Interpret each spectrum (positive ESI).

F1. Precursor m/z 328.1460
strong (>30%): 215.0637 [C6H12N2NaO5+] 328.1473 [precursor]
medium (5-30%): 116.0721 120.0808 [C8H10N+] 132.0809 [C9H10N+] 185.0536 [C5H10N2NaO4+] 264.1242 292.1171 310.1287
weak (<5%): 86.0968 [C5H12N+] 110.0718 [C5H8N3+] 128.0336 [C5H6NO3+] 166.0882 178.0862 [C10H12NO2+] 197.0558 216.0676 298.1369 [C11H21N3NaO5+ (loss of CH2O)] 311.1368
ID: Tentative composition C12H23N3NaO6+. Retention 41 s.

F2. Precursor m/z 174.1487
strong (>30%): 102.0554 [C4H8NO2+ (loss of C5H12)] 105.0388 116.0708 [C5H10NO2+ (loss of C4H10)] 174.1488 [precursor]
medium (5-30%): 84.0449 [C4H6NO+ (loss of C5H14O)] 87.0446 [C4H7O2+ (loss of C5H13N)] 97.0652 [C6H9O+ (loss of C3H11NO)] 100.0761 [C5H10NO+ (loss of C4H10O)] 100.1125 [C6H14N+ (loss of C3H6O2)] 112.0760 [C6H10NO+ (loss of C3H10O)] 113.0724 114.0440 115.0756 [C6H11O2+ (loss of C3H9N)] 116.1072 [C6H14NO+ (loss of C3H6O)] 128.1071 [C7H14NO+ (loss of C2H6O)] 147.0764 154.0750 159.0764
ID: Likely formula C9H19NO2 ([M+H]+, ion C9H20NO2+). Retention 42 s.

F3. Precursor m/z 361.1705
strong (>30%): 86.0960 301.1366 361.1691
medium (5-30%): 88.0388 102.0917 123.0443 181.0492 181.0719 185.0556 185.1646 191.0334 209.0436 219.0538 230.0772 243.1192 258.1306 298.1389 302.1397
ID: Small ions: 123.0443 C7H7O2+, 102.0917 C5H12NO+, 88.0388 C3H6NO2+, 86.0960 C5H12N+. Possible markers: 86.0960 (leucine or isoleucine immonium). Retention 43 s.

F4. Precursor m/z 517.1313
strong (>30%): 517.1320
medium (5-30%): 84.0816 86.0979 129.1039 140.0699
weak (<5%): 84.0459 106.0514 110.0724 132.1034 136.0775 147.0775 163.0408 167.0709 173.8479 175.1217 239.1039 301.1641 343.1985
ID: Small ions: 167.0709 C9H11O3+, 84.0816 C5H10N+. Possible markers: 84.0816 (lysine or pipecolate immonium). Retention 44 s.

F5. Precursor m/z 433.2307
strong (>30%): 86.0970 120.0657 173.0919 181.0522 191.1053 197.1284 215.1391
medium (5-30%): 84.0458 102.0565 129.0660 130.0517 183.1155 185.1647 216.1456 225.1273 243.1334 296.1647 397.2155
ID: Small ions: 173.0919 C7H13N2O3+, 129.0660 C5H9N2O2+, 120.0657 C4H10NO3+, 86.0970 C5H12N+. Possible markers: 86.0970 (leucine or isoleucine immonium). Retention 44 s.

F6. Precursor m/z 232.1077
strong (>30%): 85.0290 [C4H5O2+] 86.0970 188.1181 [C11H14N3+ (loss of CO2)]
medium (5-30%): 81.0453 [C4H5N2+] 87.1002 94.0656 [C6H8N+] 95.0608 [C5H7N2+] 132.1020 173.0810 187.1441 189.1217 232.1079 [precursor]
weak (<5%): 99.0446 108.0811 132.0293 215.0590 215.1390
ID: Tentative composition C12H14N3O2+. The call may need more than this one scan. Retention 45 s.

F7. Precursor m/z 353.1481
strong (>30%): 191.0588 [C11H8N2Na+] 219.0539 [C12H8N2NaO+]
medium (5-30%): 84.0821 86.0980 120.0812 [C8H10N+ phenylalanine immonium] 130.0515 133.0186 136.0755 [C8H10NO+] 139.0521 140.0681 [C5H11NNaO2+] 163.0410 166.0863 [C9H12NO2+] 167.0725 189.0458 209.0728 220.0574 237.0640 [C12H10N2NaO2+] 307.1474
ID: [2M+Na]+ of C9H11NO2, probably Phenylalanine, NC(Cc1ccccc1)C(=O)O. Another ion of the same compound would help confirm this. Retention 45 s.

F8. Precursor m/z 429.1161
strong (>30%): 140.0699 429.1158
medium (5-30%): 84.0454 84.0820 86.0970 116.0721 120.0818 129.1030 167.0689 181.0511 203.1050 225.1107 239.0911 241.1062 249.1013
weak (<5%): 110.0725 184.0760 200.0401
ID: Small ions: 129.1030 C6H13N2O+, 86.0970 C5H12N+. Retention 51 s.

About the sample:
Organism or sample type: Homo sapiens
Acquired on: Q Exactive
Sample metadata: material: skin swab
Title: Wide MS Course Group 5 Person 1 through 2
